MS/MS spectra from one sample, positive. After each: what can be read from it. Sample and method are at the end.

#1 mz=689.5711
INTENSE, above 40% of base peak	689.5711 [C41H78NaO6+ (precursor)]
MODERATE, 10-40%	383.3161 [C23H43O4+] / 579.5366
FAINT, below 10%	95.0836 / 109.1008 [C8H13+] / 123.1155 [C9H15+] / 137.1313 [C10H17+] / 239.2365 [C16H31O+] / 267.2659 [C18H35O+] / 384.3191 / 385.3176 / 405.2977 [C23H42NaO4+] / 406.3022 / 411.3484 / 412.3529 / 433.3296 [C25H46NaO4+] / 434.3301 / 580.5366 / 581.5373 / 601.5165 / 602.5231
Assignment: The ion is C41H78NaO6+. (p = 0.99). Observed at 665 s.

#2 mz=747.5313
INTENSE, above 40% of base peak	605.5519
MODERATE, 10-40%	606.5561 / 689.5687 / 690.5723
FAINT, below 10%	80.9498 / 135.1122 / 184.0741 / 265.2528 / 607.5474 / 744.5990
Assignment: Ion formula probably C42H77NaO7P+. This ion alone may not settle the call. Observed at 641 s.

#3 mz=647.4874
INTENSE, above 40% of base peak	647.4865 [C37H68NaO7+ (precursor)]
MODERATE, 10-40%	293.2059 [C16H30NaO3+] / 559.4340
FAINT, below 10%	183.1766 / 321.2423 [C20H33O3+] / 355.2881 / 419.2800 / 560.4338
Assignment: Ion formula probably C37H68NaO7+. Observed at 666 s.

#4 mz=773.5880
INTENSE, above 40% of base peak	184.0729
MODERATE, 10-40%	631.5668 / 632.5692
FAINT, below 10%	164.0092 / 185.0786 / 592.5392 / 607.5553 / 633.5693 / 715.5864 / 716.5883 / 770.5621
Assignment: The ion is C43H83NO8P+. The selected precursor is its M+1 isotope peak. (p = 0.96). Observed at 590 s.

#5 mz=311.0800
INTENSE, above 40% of base peak	156.0757 [C6H10N3O2+ (piece *Nc1cc(OC)nc(OC)n1)]
MODERATE, 10-40%	108.0443 [C6H6NO+] / 154.0610 [C6H8N3O2+ (piece *Nc1cc(OC)nc(OC)n1)] / 156.0113 [C6H6NO2S+ (piece *S(=O)(=O)c1ccc(N)cc1)] / 311.0802 [C12H15N4O4S+ (precursor)]
FAINT, below 10%	92.0484 [C6H6N+ (piece *c1ccc(N)cc1)] / 127.0497 / 141.0530 / 155.0659 / 157.0486 [C7H9O4+] / 157.0768 / 173.0576 / 218.0213 [C6H8N3O4S+ (piece *S(=O)(=O)Nc1cc(OC)nc(OC)n1)] / 230.0795 / 245.1023 [C12H13N4O2+]
Assignment: [M+H]+ of C12H14N4O4S, probably Sulfadimethoxine, COc1cc(NS(=O)(=O)c2ccc(N)cc2)nc(OC)n1. (p = 0.79). Observed at 258 s.
Structure candidates for C12H14N4O4S [M+H]+, most likely first: 79% Sulfadimethoxine, COc1cc(NS(=O)(=O)c2ccc(N)cc2)nc(OC)n1; 9% sulphamoprine, COc1cc(OC)nc(NS(=O)(=O)c2ccc(N)cc2)n1; 5% Sulfadoxine, COc1ncnc(NS(=O)(=O)c2ccc(N)cc2)c1OC; 7% other

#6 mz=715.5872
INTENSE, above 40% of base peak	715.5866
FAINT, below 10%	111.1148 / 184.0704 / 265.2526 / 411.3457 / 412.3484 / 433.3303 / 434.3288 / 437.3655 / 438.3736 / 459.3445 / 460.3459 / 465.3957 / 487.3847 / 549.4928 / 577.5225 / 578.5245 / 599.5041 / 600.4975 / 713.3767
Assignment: Ion formula probably C43H80NaO6+. This scan alone may not settle the call. Observed at 633 s.

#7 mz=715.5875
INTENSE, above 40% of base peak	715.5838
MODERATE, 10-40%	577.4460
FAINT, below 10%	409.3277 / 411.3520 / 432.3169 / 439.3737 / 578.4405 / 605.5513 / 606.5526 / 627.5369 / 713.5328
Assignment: The ion is C43H80NaO6+. This scan alone may not settle the call. Observed at 700 s.

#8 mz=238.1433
INTENSE, above 40% of base peak	178.1219 [C11H16NO+]
MODERATE, 10-40%	109.0648 [C7H9O+] / 136.1119 [C9H14N+] / 148.0752 [C9H10NO+] / 238.1427 [C13H20NO3+ (precursor)]
FAINT, below 10%	108.0799 [C7H10N+] / 119.0858 / 137.0931 / 150.1273 [C10H16N+] / 162.0908 / 179.1249
Assignment: C13H20NO3+; most likely C13H19NO3 as [M+H]+. No structure assigned. (p = 0.86). Observed at 322 s.

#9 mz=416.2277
INTENSE, above 40% of base peak	145.0475 / 202.1061 [C9H16NO4+]
MODERATE, 10-40%	123.1173 [C9H15+] / 159.0630 / 203.1104 / 216.1241 / 416.2245 [C20H34NO8+ (precursor)]
FAINT, below 10%	102.0921 / 115.0374 / 176.0872 / 228.1257
Assignment: C20H34NO8+; most likely C20H33NO8 as [M+H]+. No structure assigned. This scan alone may not settle the call. (p = 0.76). Observed at 204 s.
Structure candidates for C20H33NO8 [M+H]+, most likely first: 10% COC(=O)CCC(=O)OCCN1C(C)(C)CC(OC(=O)CCC(=O)O)CC1(C)C (in silico); 90% other

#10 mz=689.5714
INTENSE, above 40% of base peak	689.5693 [C41H78NaO6+ (precursor)]
MODERATE, 10-40%	411.3487
FAINT, below 10%	127.1103 [C8H15O+] / 155.1496 / 184.0726 [C9H12O4+•] / 239.2360 [C16H31O+] / 383.3144 [C23H43O4+] / 405.2976 [C23H42NaO4+] / 412.3496 / 433.3268 [C25H46NaO4+] / 434.3311 / 439.3842 / 440.3872 / 461.3602 [C27H50NaO4+] / 495.4392 / 517.4185 [C31H58NaO4+] / 523.4731 [C33H63O4+] / 545.4556 / 546.4591 / 551.5022 [C35H67O4+] / 552.5091 / 573.5002
Assignment: The ion is C41H78NaO6+. Likely class: Glycerolipids. (p = 0.98). Observed at 593 s.

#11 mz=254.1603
INTENSE, above 40% of base peak	195.1122 [C10H15N2O2+]
MODERATE, 10-40%	125.0708 [C6H9N2O+] / 167.1172 [C9H15N2O+]
FAINT, below 10%	98.0598 [C5H8NO+] / 194.1280 [C10H16N3O+] / 196.1152 / 254.1610 [C11H20N5O2+ (precursor)]
Assignment: Tentatively Verpacamide A, NC(N)=NCCCC1NC(=O)C2CCCN2C1=O or a related isomer (C11H19N5O2, [M+H]+). (p = 0.59). Observed at 22 s.
Structure candidates for C11H19N5O2 [M+H]+, most likely first: 59% Verpacamide A, NC(N)=NCCCC1NC(=O)C2CCCN2C1=O; 41% other

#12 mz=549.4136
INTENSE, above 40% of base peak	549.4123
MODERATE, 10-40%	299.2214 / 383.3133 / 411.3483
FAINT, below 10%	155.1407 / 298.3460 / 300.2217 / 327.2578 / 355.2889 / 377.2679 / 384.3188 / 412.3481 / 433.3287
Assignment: The ion is C31H58NaO6+. This scan alone may not settle the call. Observed at 670 s.

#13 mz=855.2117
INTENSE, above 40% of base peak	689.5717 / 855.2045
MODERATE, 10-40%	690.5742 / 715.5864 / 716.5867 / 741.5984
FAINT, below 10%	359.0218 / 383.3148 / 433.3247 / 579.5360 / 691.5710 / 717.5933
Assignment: Likely siloxane background ion. This scan alone may not settle the call. (p = 0.93). Observed at 656 s.

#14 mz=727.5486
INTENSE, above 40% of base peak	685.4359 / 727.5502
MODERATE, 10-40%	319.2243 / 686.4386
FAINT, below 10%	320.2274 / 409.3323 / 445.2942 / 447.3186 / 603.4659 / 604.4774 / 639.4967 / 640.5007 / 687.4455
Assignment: Ion formula probably C43H76NaO7+. This scan alone may not settle the call. Observed at 708 s.

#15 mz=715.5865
INTENSE, above 40% of base peak	715.5859 [C43H80NaO6+ (precursor)]
FAINT, below 10%	409.3239 / 411.3449 / 431.3112 [C25H44NaO4+] / 433.3281 / 437.3598 / 577.5173 / 605.5501 [C39H73O4+] / 627.5347 [C41H71O4+]
Assignment: C43H80NaO6+; most likely C43H80O6 as [M+Na]+. No structure assigned. This scan alone may not settle the call. (p = 0.90). Observed at 664 s.

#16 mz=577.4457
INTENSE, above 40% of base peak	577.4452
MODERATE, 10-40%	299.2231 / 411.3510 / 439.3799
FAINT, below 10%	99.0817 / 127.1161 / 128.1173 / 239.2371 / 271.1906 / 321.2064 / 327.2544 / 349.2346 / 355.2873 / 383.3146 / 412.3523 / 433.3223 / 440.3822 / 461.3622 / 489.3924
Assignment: The ion is C33H62NaO6+. This scan alone may not settle the call. Observed at 701 s.

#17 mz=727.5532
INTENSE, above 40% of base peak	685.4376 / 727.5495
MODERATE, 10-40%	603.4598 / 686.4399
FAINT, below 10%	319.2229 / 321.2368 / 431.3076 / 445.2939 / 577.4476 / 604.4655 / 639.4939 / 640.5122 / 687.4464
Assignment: Ion formula probably C43H76NaO7+. Much of the strong signal is not assigned to this ion. Observed at 707 s.

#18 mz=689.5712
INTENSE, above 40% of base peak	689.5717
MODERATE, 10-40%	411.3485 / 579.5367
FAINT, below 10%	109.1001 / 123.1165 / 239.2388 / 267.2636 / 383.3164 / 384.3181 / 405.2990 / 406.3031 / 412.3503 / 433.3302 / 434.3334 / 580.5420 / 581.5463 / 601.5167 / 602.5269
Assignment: Small ions: 123.1165 C9H15+, 109.1001 C8H13+. Observed at 664 s.

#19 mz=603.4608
INTENSE, above 40% of base peak	603.4610 [C35H64NaO6+ (precursor)]
MODERATE, 10-40%	299.2172 [C15H32NaO4+] / 321.2047 [C19H29O4+]
FAINT, below 10%	127.1095 / 155.1429 [C10H19O+] / 437.3650 / 438.3670 / 459.3428 [C27H48NaO4+] / 465.3912 / 466.4034 / 487.3757 [C29H52NaO4+]
Assignment: Ion formula probably C35H64NaO6+. Observed at 703 s.

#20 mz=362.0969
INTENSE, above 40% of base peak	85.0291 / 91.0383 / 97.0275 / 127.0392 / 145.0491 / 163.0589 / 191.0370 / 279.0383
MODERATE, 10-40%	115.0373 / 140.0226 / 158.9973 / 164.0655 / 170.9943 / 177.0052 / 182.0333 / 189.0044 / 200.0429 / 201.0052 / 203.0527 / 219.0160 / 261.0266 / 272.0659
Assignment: Precursor loses C6H10O5 to 200.0429, C6H12O6 to 182.0333. Small ions: 127.0392 C6H7O3+, 91.0383 C3H7O3+, 85.0291 C4H5O2+. Observed at 25 s.

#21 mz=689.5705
INTENSE, above 40% of base peak	689.5697 [C41H78NaO6+ (precursor)]
MODERATE, 10-40%	411.3462 [C25H47O4+]
FAINT, below 10%	383.3149 [C23H43O4+] / 384.3106 / 405.3055 / 412.3522 / 433.3300 / 434.3357 / 439.3786 [C27H51O4+] / 521.3838 / 522.3917 / 551.5082 / 573.4836 [C35H66NaO4+] / 574.4891 / 579.5380 / 580.5344 / 601.5162
Assignment: C41H78NaO6+; most likely C41H78O6 as [M+Na]+. No structure assigned. This scan alone may not settle the call. (p = 0.90). Observed at 647 s.

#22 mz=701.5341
INTENSE, above 40% of base peak	701.5339 [C41H74NaO7+ (precursor)]
FAINT, below 10%	293.2070 [C16H30NaO3+] / 409.3277 / 419.2752 / 591.5007 / 611.4730 / 613.4793 / 614.4856 / 699.5148
Assignment: Ion formula probably C41H74NaO7+. Observed at 695 s.

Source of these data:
Source given for the study: food metagenome
Mass spectrometer: maXis
This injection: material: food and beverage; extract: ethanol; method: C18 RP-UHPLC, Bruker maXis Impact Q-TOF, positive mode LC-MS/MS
Project: Global Foodomics dataset 3500
